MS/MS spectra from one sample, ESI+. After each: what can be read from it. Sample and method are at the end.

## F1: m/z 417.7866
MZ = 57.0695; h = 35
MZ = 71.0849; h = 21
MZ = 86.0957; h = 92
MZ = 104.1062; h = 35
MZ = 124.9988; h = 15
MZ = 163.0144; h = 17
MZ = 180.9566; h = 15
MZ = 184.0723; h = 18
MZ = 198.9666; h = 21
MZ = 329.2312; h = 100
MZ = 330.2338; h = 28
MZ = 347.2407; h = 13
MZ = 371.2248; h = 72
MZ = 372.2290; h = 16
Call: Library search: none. Formula: undetermined. Low-mass fragments fit 104.1062 C5H14NO+, 86.0957 C5H12N+, 71.0849 C5H11+, 57.0695 C4H9+. Commonly read as 104.1062 (choline), though other structures fit. Eluted at 973 s.

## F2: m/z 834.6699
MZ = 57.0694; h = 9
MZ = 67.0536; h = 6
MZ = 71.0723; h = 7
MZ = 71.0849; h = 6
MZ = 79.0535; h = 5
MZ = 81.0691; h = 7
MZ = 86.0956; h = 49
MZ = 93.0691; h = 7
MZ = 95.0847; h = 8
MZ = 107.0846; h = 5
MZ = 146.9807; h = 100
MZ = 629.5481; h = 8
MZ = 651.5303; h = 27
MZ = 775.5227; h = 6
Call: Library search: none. Formula: undetermined. Low-mass fragments fit 95.0847 C7H11+, 93.0691 C7H9+, 86.0956 C5H12N+, 81.0691 C6H9+, 79.0535 C6H7+, 71.0849 C5H11+, 67.0536 C5H7+, 57.0694 C4H9+. Eluted at 974 s.

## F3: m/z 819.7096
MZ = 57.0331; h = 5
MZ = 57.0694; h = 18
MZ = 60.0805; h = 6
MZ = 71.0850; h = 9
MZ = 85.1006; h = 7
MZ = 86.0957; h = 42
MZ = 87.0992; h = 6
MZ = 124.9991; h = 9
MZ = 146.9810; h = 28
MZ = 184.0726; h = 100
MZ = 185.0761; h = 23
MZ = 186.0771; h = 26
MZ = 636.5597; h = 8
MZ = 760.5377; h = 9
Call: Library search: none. Formula: undetermined. Low-mass fragments fit 86.0957 C5H12N+, 85.1006 C6H13+, 71.0850 C5H11+, 60.0805 C3H10N+, 57.0694 C4H9+, 57.0331 C3H5O+. Eluted at 974 s.

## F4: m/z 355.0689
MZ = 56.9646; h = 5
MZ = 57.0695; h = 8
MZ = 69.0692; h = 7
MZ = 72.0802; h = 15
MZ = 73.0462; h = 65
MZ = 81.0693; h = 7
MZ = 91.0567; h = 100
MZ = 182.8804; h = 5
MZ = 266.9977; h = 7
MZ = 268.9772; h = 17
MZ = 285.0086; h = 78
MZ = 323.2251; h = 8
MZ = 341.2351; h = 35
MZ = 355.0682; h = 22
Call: Reads as metal adduct ion. Eluted at 975 s.

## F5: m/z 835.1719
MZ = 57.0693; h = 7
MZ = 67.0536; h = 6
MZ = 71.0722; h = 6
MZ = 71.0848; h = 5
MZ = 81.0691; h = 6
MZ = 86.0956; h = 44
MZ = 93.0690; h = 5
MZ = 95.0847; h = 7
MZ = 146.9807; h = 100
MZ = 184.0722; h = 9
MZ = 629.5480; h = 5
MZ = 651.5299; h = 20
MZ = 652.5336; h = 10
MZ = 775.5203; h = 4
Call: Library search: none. Formula: undetermined. Low-mass fragments fit 95.0847 C7H11+, 93.0690 C7H9+, 86.0956 C5H12N+, 81.0691 C6H9+, 71.0848 C5H11+, 67.0536 C5H7+, 57.0693 C4H9+. Eluted at 975 s.

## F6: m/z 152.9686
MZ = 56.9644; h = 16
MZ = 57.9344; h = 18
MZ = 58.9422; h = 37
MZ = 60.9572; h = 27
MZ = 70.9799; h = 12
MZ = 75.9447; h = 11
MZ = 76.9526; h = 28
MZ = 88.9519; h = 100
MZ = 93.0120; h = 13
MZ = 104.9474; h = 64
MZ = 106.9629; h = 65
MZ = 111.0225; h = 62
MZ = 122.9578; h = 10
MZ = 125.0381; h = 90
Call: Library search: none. Formula: undetermined. Mass differences fit CH2O to 122.9578, CH2O2 to 106.9629, CH2O2 + H2O to 88.9519. Eluted at 975 s.

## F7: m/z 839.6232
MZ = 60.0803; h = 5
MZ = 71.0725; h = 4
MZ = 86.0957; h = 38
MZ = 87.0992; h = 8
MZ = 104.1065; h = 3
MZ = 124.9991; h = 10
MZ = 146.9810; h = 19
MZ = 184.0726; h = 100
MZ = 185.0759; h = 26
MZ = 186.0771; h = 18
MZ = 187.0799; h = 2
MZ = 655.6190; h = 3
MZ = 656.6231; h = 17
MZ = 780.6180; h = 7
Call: Ion formula probably C45H89N2NaO8P+. Another ion of the same compound would help confirm this. Eluted at 976 s.
Assigned peaks: m/z 780.6180 C44H88NNaO6P+ (loss of CHNO2) | m/z 146.9810 C2H5NaO4P+ | m/z 86.0957 C5H12N+ | m/z 60.0803 C3H10N+

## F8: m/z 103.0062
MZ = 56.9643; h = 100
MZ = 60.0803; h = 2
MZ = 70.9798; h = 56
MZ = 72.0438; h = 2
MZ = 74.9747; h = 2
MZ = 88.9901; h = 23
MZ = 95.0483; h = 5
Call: Likely calcium adduct ion: CaC2H7O2+. Eluted at 976 s.

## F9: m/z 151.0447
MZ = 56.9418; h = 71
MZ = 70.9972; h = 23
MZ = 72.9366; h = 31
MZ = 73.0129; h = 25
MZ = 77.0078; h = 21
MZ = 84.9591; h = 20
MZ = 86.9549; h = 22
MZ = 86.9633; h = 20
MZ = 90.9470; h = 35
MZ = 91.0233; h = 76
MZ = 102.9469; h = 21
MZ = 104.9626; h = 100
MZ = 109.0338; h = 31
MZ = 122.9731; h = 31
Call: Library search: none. Formula: undetermined. Mass differences fit C2H2O to 109.0338, C2H4O2 to 91.0233. Eluted at 977 s.

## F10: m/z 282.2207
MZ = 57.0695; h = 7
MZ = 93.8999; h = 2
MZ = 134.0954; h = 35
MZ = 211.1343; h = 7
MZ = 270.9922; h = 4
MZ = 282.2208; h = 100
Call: [M+H]+ of C20H27N, probably DBDPA, CC(C)(C)c1ccc(Nc2ccc(C(C)(C)C)cc2)cc1. Class: Benzene and substituted derivatives. Eluted at 977 s.
Chance of each structure for C20H27N [M+H]+: 0.81 DBDPA, CC(C)(C)c1ccc(Nc2ccc(C(C)(C)C)cc2)cc1 | 0.19 not listed
Assigned peaks: m/z 282.2208 C20H28N+ (precursor) | m/z 211.1343 C15H17N+• | m/z 134.0954 C9H12N+ | m/z 57.0695 C4H9+

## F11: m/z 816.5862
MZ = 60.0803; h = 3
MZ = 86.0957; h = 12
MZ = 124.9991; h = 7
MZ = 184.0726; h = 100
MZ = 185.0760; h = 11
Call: Ion formula probably C46H84NNaO7P+. Class: Glycerophospholipids. Eluted at 978 s.
Assigned peaks: m/z 86.0957 C5H12N+

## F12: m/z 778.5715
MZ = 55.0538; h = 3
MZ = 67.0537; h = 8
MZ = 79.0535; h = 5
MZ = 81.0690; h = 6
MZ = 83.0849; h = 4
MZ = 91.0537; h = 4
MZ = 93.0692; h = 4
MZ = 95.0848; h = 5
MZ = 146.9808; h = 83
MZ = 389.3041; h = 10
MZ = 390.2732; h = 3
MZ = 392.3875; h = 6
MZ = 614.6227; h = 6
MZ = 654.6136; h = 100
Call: Ion formula probably C45H81NO7P+. This scan alone may not settle the call. Eluted at 979 s.
Assigned peaks: m/z 654.6136 C44H80NO2+ | m/z 389.3041 C28H39N+• | m/z 95.0848 C7H11+ | m/z 83.0849 C6H11+ | m/z 81.0690 C6H9+ | m/z 79.0535 C6H7+ | m/z 67.0537 C5H7+

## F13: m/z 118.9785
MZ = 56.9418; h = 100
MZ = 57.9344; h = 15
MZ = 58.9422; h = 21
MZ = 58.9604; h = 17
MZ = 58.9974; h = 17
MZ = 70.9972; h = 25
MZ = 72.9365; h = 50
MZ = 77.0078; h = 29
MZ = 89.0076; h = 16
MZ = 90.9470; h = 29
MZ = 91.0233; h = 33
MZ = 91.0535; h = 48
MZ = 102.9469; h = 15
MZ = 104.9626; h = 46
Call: Likely iron adduct ion: FeC2H7O2+. Eluted at 980 s.

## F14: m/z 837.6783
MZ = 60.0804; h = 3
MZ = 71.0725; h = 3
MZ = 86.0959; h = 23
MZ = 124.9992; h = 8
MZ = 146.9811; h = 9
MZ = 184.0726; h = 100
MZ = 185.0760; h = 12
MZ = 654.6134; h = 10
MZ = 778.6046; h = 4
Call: Ion formula probably C47H95N2NaO6P+. Eluted at 980 s.
Assigned peaks: m/z 146.9811 C2H5NaO4P+ | m/z 86.0959 C5H12N+

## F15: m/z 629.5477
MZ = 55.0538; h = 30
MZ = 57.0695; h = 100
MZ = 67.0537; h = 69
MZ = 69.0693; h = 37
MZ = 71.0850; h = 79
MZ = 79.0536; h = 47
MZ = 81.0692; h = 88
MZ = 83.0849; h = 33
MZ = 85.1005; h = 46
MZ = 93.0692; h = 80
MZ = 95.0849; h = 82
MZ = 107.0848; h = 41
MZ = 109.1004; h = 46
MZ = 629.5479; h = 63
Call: Ion formula probably C41H73O4+. Eluted at 981 s.
Assigned peaks: m/z 629.5479 C41H73O4+ (precursor) | m/z 109.1004 C8H13+ | m/z 107.0848 C8H11+ | m/z 95.0849 C7H11+ | m/z 93.0692 C7H9+ | m/z 85.1005 C6H13+ | m/z 83.0849 C6H11+ | m/z 81.0692 C6H9+ | m/z 79.0536 C6H7+ | m/z 71.0850 C5H11+ | m/z 69.0693 C5H9+ | m/z 67.0537 C5H7+ | m/z 57.0695 C4H9+ | m/z 55.0538 C4H7+

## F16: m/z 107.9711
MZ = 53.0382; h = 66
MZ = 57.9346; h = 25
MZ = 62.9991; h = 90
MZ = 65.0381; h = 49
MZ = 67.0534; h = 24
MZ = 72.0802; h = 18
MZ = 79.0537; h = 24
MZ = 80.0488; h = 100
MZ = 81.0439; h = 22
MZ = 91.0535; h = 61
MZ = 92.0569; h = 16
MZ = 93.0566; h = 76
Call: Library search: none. Formula: undetermined. Eluted at 983 s.

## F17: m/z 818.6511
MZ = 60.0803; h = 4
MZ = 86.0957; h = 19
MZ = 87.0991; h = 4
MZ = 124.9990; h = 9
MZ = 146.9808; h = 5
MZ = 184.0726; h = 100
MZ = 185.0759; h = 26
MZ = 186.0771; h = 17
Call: Likely the lipid PC 38:1 (C46H90NO8P, [M+H]+). What was isolated is the M+2 isotope of that ion. Eluted at 983 s.

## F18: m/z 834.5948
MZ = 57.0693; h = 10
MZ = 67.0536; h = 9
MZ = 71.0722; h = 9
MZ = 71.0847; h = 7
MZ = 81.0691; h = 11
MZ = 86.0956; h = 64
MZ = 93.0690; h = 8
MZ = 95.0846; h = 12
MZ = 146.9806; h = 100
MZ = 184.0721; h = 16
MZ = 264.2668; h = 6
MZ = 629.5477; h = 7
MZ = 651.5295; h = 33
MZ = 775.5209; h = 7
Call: Likely formula C46H86NO8P ([M+Na]+, ion C46H86NNaO8P+). Class: Glycerophospholipids. Eluted at 983 s.
Assigned peaks: m/z 775.5209 C43H77NaO8P+ (loss of C3H9N) | m/z 629.5477 C41H73O4+ | m/z 264.2668 C18H34N+ | m/z 146.9806 C2H5NaO4P+ | m/z 95.0846 C7H11+ | m/z 93.0690 C7H9+ | m/z 86.0956 C5H12N+ | m/z 81.0691 C6H9+ | m/z 71.0847 C5H11+ | m/z 67.0536 C5H7+ | m/z 57.0693 C4H9+

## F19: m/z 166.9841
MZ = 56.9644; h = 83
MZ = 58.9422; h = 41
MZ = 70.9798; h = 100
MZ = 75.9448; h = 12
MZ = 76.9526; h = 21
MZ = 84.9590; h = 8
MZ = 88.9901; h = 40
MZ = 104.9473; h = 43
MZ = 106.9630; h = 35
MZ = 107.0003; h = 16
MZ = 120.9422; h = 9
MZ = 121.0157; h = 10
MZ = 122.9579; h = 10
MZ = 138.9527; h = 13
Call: Reads as inorganic or metal-containing ion. Eluted at 984 s.

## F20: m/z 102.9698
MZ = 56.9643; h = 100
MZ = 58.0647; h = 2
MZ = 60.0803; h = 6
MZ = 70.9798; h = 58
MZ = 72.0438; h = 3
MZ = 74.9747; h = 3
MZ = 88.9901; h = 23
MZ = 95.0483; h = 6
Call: Likely calcium adduct ion: CaCH3O3+. Eluted at 985 s.

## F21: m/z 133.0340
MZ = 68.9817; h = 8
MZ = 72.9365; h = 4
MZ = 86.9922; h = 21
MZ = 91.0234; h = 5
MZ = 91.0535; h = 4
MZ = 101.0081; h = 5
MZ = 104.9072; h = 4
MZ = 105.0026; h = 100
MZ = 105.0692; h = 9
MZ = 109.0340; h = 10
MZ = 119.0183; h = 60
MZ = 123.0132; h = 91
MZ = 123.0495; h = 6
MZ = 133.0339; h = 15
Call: Likely magnesium adduct ion: MgC3H9O4+. Eluted at 985 s.

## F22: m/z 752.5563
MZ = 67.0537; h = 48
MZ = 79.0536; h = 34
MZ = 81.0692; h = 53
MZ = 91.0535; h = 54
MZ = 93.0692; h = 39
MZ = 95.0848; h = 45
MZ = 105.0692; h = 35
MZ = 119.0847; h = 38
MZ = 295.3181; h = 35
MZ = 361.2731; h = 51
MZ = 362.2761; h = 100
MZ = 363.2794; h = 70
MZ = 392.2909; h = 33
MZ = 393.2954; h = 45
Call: The ion is C43H79NO7P+. Class: Glycerophospholipids. Eluted at 985 s.
Assigned peaks: m/z 361.2731 C26H35N+• | m/z 119.0847 C9H11+ | m/z 105.0692 C8H9+ | m/z 95.0848 C7H11+ | m/z 93.0692 C7H9+ | m/z 91.0535 C7H7+ | m/z 81.0692 C6H9+ | m/z 79.0536 C6H7+ | m/z 67.0537 C5H7+

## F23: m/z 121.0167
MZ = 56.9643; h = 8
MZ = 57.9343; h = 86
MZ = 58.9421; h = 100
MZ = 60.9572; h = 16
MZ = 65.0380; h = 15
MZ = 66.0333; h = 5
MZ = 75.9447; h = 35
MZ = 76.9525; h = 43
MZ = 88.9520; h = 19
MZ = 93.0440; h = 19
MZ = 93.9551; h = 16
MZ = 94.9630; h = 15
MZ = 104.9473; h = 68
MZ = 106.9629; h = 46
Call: Reads as inorganic or metal-containing ion. Eluted at 986 s.

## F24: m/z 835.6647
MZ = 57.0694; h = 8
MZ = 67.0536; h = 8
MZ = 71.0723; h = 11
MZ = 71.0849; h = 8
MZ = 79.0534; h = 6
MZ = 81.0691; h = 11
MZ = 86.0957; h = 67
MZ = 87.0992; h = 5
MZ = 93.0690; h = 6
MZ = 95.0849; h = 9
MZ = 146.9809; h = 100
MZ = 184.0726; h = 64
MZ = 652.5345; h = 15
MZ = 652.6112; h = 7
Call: Ion formula probably C47H93N2NaO6P+. Eluted at 986 s.
Assigned peaks: m/z 652.5345 C37H76NNaO4P+ | m/z 146.9809 C2H5NaO4P+ | m/z 95.0849 C7H11+ | m/z 93.0690 C7H9+ | m/z 86.0957 C5H12N+ | m/z 81.0691 C6H9+ | m/z 79.0534 C6H7+ | m/z 71.0849 C5H11+ | m/z 67.0536 C5H7+ | m/z 57.0694 C4H9+

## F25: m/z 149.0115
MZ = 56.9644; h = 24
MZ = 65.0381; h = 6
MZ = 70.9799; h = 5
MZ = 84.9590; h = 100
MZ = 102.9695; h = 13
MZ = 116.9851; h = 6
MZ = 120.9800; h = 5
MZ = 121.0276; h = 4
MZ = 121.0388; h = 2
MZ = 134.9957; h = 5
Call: Likely calcium adduct ion: CaC3H9O4+. Eluted at 986 s.

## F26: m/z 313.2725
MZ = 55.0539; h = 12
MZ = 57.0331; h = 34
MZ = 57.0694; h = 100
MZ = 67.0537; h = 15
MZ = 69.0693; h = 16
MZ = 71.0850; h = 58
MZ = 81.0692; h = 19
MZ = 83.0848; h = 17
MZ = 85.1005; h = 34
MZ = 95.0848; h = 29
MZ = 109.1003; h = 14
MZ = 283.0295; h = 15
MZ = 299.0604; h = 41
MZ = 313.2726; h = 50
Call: A weak lead: MG 16:0, C19H38O4, [M+H-H2O]+. Eluted at 986 s.
Assigned peaks: m/z 313.2726 C19H37O3+ (precursor) | m/z 109.1003 C8H13+ | m/z 95.0848 C7H11+ | m/z 85.1005 C6H13+ | m/z 83.0848 C6H11+ | m/z 81.0692 C6H9+ | m/z 71.0850 C5H11+ | m/z 69.0693 C5H9+ | m/z 67.0537 C5H7+ | m/z 57.0694 C4H9+ | m/z 57.0331 C3H5O+ | m/z 55.0539 C4H7+

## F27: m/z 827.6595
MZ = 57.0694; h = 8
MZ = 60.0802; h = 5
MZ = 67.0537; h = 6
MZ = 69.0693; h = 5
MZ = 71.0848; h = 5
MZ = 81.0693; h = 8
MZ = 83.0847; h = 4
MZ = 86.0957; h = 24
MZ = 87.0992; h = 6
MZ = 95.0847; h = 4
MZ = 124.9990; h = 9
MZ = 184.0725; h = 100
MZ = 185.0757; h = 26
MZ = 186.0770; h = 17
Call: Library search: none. Formula: undetermined. Low-mass fragments fit 86.0957 C5H12N+, 81.0693 C6H9+, 69.0693 C5H9+, 67.0537 C5H7+, 57.0694 C4H9+. Eluted at 987 s.

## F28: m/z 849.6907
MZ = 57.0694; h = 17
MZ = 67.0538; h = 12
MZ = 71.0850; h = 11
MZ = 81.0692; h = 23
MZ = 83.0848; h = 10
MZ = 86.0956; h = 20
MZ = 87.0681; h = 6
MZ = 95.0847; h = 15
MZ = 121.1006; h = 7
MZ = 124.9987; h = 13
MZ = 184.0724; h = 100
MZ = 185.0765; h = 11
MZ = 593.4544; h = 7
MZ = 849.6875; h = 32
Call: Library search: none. Formula: undetermined. Low-mass fragments fit 121.1006 C9H13+, 95.0847 C7H11+, 86.0956 C5H12N+, 83.0848 C6H11+, 81.0692 C6H9+, 71.0850 C5H11+, 67.0538 C5H7+, 57.0694 C4H9+. Eluted at 987 s.

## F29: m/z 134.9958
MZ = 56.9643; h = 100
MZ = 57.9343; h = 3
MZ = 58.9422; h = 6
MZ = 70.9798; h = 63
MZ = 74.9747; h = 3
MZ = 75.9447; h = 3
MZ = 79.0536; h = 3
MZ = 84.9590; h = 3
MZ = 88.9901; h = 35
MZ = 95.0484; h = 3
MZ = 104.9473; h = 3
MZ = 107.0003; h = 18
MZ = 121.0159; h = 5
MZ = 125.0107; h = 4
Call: Likely calcium adduct ion: CaC2H7O4+. Eluted at 987 s.

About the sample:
Mass spectrometer: Orbitrap Fusion Lumos
Run type: blank
Method: C18 HSS T3, positive mode
Title: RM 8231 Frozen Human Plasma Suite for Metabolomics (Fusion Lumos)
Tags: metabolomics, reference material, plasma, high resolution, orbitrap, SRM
